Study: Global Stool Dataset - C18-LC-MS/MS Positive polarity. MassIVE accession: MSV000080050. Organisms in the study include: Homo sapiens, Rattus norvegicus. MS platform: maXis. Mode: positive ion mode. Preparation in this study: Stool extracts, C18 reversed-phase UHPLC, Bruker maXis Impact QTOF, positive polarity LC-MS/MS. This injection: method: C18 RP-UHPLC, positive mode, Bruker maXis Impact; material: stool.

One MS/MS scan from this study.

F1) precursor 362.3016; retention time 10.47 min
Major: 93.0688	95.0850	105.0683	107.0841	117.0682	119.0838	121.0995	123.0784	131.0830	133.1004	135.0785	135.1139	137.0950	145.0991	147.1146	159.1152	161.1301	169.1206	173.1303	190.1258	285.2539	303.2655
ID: Small ions: 133.1004 C10H13+, 95.0850 C7H11+, 93.0688 C7H9+. Formula: undetermined. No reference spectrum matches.
